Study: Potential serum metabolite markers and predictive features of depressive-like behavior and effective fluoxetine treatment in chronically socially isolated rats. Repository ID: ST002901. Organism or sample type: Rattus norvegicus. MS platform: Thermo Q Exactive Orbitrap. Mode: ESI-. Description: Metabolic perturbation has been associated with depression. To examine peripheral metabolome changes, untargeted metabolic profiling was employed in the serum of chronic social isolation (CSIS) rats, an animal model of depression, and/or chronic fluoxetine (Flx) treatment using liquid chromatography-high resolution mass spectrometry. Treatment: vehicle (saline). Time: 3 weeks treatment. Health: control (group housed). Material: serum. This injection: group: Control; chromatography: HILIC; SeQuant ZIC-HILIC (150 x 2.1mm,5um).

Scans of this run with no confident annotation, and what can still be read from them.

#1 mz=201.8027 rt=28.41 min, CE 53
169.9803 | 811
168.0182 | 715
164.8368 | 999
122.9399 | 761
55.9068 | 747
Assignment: Reads as inorganic or metal-containing ion.

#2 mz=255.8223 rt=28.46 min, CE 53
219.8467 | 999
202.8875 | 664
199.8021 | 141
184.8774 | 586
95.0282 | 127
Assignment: Reads as inorganic or metal-containing ion.

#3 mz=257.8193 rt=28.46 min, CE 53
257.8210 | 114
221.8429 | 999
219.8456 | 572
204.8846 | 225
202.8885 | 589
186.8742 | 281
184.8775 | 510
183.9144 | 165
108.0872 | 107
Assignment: Reads as inorganic or metal-containing ion.

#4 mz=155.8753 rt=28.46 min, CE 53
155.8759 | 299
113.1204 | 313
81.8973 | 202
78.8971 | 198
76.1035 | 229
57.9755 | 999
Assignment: Reads as inorganic or metal-containing ion.

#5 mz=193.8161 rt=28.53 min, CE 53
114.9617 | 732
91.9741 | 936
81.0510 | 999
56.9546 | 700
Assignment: Reads as inorganic or metal-containing ion.

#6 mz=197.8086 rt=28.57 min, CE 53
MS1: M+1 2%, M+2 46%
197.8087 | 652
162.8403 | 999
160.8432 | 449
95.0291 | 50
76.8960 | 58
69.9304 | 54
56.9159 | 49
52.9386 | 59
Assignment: Reads as inorganic or metal-containing ion.

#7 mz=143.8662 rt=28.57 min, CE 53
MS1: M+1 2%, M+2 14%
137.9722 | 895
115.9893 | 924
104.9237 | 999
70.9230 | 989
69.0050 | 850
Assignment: Reads as inorganic or metal-containing ion.

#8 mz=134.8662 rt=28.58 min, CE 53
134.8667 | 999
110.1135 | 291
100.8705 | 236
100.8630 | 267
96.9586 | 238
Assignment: Reads as inorganic or metal-containing ion.

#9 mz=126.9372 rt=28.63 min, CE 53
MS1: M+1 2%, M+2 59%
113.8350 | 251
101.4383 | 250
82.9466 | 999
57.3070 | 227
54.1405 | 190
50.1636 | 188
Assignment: Reads as inorganic or metal-containing ion. This scan alone may not settle the call.

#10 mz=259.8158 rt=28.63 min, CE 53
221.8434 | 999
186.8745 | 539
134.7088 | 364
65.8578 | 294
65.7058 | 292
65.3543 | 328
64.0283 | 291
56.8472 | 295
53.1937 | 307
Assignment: Reads as inorganic or metal-containing ion. This scan alone may not settle the call.

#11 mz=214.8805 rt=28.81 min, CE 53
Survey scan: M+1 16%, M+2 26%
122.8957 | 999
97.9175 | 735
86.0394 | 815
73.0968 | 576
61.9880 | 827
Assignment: Reads as inorganic or metal-containing ion.

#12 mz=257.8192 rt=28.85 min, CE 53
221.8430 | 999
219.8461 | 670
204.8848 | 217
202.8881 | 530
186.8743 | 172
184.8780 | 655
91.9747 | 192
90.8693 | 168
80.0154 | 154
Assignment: Reads as inorganic or metal-containing ion.

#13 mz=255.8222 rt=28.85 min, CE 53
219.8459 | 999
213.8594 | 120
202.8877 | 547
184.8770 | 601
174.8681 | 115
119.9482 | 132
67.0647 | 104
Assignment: Reads as inorganic or metal-containing ion.

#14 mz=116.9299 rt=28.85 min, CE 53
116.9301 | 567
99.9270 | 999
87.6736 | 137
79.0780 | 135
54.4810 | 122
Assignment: Reads as inorganic or metal-containing ion. This scan alone may not settle the call. The spectrum may be mixed.

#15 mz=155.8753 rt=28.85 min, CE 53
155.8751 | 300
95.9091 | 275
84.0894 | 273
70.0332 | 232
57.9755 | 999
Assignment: Reads as inorganic or metal-containing ion.

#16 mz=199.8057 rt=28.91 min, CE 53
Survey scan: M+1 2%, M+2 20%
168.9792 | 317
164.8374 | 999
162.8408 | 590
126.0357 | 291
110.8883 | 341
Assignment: Reads as inorganic or metal-containing ion.

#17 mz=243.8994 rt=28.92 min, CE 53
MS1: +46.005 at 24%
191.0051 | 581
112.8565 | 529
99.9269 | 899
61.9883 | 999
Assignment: Reads as inorganic or metal-containing ion. This scan alone may not settle the call.

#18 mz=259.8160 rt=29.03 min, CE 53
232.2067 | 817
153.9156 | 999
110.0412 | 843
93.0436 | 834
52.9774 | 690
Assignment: Reads as inorganic or metal-containing ion. This scan alone may not settle the call.

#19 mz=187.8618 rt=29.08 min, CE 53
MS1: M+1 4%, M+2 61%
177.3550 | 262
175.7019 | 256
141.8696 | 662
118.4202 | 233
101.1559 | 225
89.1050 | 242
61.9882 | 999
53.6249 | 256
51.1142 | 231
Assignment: Reads as inorganic or metal-containing ion. This scan alone may not settle the call.

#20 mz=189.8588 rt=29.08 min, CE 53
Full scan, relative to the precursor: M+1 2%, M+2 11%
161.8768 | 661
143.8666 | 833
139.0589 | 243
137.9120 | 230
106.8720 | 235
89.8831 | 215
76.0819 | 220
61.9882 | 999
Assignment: Reads as inorganic or metal-containing ion. This scan alone may not settle the call.

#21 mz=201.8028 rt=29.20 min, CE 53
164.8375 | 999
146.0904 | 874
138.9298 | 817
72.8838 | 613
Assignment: Reads as inorganic or metal-containing ion.

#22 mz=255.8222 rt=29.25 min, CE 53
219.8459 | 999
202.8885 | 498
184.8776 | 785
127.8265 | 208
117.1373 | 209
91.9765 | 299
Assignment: Reads as inorganic or metal-containing ion.

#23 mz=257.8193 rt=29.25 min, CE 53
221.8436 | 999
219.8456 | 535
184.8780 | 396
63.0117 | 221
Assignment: Reads as inorganic or metal-containing ion. This scan alone may not settle the call.

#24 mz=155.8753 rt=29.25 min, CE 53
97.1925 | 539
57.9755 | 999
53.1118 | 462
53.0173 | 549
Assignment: Reads as inorganic or metal-containing ion. This scan alone may not settle the call.

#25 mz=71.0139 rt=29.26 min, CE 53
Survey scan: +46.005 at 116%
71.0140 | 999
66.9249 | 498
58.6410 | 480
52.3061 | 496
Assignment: Ion formula probably C3H3O2-. This ion alone may not settle the call. Some main peaks are unassigned, so the spectrum may be mixed.
